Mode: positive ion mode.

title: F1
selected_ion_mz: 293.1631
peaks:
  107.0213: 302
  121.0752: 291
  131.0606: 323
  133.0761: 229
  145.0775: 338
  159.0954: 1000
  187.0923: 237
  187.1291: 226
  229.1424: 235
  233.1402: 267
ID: Neutral losses: C2H4O2 to 233.1402. Fragments with one fitting formula: 133.0761 C8H9N2+, 131.0606 C8H7N2+. Retention 207 s.

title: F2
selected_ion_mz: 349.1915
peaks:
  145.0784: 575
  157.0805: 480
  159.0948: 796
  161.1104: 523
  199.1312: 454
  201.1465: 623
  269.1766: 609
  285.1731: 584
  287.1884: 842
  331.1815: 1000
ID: Tentative composition C22H25N2O2+. This ion alone may not settle the call. Much of the strong signal is not assigned to this ion. Retention 209 s.

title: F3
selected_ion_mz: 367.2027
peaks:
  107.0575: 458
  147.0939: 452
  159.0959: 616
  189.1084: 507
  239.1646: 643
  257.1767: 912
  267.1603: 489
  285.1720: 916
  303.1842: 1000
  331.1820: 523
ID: Tentative composition C22H27N2O3+. Retention 209 s.

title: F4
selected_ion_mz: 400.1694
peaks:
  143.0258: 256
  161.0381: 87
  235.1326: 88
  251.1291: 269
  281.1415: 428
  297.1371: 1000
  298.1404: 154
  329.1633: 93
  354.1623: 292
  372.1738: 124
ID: Neutral losses: CO to 372.1738, CH2O2 to 354.1623. Retention 210 s.

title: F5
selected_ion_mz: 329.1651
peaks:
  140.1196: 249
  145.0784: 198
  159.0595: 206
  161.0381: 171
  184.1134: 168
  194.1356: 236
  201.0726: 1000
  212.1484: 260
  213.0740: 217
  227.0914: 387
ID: No confident match or formula. Retention 214 s.

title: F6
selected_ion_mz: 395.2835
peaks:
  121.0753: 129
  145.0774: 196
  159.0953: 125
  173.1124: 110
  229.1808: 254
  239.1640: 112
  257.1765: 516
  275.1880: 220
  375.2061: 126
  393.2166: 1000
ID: No annotation. Retention 217 s.

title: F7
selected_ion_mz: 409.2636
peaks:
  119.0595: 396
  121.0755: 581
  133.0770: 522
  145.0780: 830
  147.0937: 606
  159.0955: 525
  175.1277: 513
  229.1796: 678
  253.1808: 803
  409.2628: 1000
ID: No annotation. Retention 218 s.

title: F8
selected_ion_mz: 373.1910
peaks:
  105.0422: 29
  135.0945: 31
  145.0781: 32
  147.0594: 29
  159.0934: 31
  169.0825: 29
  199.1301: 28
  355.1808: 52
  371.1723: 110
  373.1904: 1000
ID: Neutral losses: H2O to 355.1808. Retention 221 s.

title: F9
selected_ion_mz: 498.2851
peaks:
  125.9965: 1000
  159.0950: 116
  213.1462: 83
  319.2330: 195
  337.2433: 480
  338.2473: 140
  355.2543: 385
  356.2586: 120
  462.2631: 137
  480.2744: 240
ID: Neutral losses: H2O to 480.2744, 2 H2O to 462.2631. Retention 221 s.

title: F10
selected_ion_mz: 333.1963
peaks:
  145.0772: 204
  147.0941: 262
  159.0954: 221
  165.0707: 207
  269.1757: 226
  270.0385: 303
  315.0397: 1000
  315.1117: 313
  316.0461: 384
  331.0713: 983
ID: Unknown. Retention 224 s.

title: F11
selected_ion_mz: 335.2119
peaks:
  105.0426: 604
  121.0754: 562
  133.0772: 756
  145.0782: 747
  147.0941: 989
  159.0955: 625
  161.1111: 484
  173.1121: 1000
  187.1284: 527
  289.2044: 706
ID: Not annotated. Retention 228 s.

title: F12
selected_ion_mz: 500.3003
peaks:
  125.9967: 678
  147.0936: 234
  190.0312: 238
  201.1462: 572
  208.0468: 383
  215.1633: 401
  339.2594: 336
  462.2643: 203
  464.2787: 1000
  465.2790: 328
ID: Neutral losses: 2 H2O to 464.2787. Retention 234 s.

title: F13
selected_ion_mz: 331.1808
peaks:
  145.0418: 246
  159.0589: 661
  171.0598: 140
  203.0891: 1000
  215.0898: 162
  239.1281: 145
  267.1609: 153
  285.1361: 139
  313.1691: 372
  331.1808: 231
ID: Neutral losses: H2O to 313.1691. Candidate ion formulas, none certain: C14H27N4O3S+ 0.66. If right, neutral C14H26N4O3S, [M+H]+. If C14H27N4O3S+: main product ions: 313.1691 C14H25N4O2S+, 159.0589 C6H11N2OS+. Retention 238 s.

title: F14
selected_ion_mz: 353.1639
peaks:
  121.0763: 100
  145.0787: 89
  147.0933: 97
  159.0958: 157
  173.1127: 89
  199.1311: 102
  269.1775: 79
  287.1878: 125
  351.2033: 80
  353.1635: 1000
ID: Fragments with one fitting formula: 121.0763 C7H9N2+. Retention 239 s.

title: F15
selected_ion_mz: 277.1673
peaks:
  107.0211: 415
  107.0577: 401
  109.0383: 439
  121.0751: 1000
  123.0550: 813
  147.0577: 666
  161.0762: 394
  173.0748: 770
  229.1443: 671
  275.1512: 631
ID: Fragments with one fitting formula: 123.0550 C6H7N2O+. Retention 240 s.

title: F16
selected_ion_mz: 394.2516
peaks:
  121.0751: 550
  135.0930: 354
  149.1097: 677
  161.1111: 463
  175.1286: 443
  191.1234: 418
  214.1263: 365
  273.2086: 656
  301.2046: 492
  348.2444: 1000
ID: Neutral losses: CH2O2 to 348.2444. Retention 251 s.

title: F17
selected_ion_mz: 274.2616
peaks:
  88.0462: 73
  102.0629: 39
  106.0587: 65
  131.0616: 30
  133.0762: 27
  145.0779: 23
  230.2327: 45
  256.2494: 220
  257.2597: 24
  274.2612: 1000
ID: Neutral losses: H2O to 256.2494. Retention 254 s.

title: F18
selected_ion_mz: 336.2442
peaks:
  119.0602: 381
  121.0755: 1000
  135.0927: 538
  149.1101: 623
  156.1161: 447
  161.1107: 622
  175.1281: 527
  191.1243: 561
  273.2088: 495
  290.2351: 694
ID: Fragments with one fitting formula: 119.0602 C7H7N2+. Retention 258 s.

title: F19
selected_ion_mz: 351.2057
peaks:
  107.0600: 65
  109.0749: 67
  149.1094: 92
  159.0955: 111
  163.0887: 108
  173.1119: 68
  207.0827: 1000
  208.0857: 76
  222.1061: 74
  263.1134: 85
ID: Fragments with one fitting formula: 107.0600 C6H7N2+. Retention 265 s.

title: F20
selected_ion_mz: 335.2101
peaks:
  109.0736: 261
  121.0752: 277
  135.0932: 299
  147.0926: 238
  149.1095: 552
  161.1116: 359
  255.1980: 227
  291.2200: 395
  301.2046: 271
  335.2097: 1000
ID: Neutral losses: CO2 to 291.2200. Retention 278 s.

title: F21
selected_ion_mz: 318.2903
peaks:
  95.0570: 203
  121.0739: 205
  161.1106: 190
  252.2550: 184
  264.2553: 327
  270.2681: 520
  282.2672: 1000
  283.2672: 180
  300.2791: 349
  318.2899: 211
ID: Neutral losses: H2O to 300.2791. Retention 282 s.

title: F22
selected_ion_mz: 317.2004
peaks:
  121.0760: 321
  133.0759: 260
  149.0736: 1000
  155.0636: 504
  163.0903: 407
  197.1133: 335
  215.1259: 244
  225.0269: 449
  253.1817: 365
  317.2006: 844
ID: Fragments with one fitting formula: 133.0759 C8H9N2+, 121.0760 C7H9N2+. Retention 287 s.

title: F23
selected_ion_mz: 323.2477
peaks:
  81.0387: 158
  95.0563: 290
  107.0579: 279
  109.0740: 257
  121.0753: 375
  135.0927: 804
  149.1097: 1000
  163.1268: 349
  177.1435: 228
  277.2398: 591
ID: No confident match or formula. Retention 289 s.

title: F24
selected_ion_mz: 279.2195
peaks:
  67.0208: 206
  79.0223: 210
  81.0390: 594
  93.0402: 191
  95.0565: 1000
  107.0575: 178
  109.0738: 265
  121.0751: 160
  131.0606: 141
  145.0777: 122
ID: No confident match or formula. Retention 303 s.

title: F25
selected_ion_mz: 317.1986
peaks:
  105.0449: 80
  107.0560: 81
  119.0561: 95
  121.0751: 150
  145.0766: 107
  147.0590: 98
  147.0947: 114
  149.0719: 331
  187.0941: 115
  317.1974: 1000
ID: Fragments with one fitting formula: 105.0449 C6H5N2+. Retention 314 s.

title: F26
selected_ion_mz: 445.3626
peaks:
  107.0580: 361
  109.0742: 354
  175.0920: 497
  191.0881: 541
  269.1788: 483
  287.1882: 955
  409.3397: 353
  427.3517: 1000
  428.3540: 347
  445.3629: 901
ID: Neutral losses: H2O to 427.3517, 2 H2O to 409.3397. Retention 329 s.

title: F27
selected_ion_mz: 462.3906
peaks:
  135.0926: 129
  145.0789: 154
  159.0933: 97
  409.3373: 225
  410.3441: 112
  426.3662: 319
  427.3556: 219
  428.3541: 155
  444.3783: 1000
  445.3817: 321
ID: Neutral losses: H2O to 444.3783. Retention 331 s.

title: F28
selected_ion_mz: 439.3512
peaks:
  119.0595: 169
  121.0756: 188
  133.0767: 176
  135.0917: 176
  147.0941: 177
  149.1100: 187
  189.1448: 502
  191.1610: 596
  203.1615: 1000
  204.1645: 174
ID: Fragments with one fitting formula: 135.0917 C8H11N2+, 121.0756 C7H9N2+. Retention 353 s.

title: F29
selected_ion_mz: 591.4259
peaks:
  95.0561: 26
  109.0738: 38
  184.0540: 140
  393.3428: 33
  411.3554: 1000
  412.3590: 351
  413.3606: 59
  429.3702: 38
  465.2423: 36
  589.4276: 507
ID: Tentative composition C35H59O7+. This scan alone may not settle the call. Much of the strong signal is not assigned to this ion. Retention 361 s.

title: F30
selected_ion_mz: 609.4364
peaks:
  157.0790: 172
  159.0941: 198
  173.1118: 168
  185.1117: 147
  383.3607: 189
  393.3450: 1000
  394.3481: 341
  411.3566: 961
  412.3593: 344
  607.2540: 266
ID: Tentative composition C35H61O8+. This ion alone may not settle the call. Much of the strong signal is not assigned to this ion. Retention 369 s.

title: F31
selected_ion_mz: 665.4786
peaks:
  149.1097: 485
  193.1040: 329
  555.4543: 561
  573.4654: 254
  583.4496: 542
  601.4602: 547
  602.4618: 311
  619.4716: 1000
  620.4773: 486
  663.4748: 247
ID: Neutral losses: CH2O2 to 619.4716, CH2O2 + H2O to 601.4602. Retention 372 s.

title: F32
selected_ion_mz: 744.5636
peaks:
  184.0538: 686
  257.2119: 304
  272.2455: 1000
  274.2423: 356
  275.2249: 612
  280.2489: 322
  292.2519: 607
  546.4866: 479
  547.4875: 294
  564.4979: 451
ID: Tentative composition C41H78NO10+. Much of the strong signal is not assigned to this ion. Retention 382 s.

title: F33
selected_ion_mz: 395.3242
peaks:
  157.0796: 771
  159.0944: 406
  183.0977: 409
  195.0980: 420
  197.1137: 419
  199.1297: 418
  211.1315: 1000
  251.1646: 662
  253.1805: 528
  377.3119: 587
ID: Neutral losses: H2O to 377.3119. Retention 392 s.

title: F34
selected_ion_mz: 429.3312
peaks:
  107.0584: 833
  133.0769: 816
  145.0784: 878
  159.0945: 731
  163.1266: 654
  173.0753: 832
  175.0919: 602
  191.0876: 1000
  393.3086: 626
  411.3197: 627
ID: Neutral losses: H2O to 411.3197, 2 H2O to 393.3086. Retention 393 s.

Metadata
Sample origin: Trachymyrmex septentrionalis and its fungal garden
MS platform: impact HD
Study design: Extracts of Trachymyrmex septentrionalis fungus gardens were collected on sampling trips in New Jersey (2017) and North Carolina (2019) and profiled by LC-MS/MS. The design is observational, comparing sampling region and garden chamber, with blanks, QC and standards included.
Latitude and longitude as deposited: 39.71 N, 74.66 W
Chamber: bottom
Extract: dichloromethane:methanol 2:1
Material: fungus garden
Study: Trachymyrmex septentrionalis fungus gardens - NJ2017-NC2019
Tags: Trachymyrmex septentrionalis, Fungus garden, Fungus-growing ants
Repository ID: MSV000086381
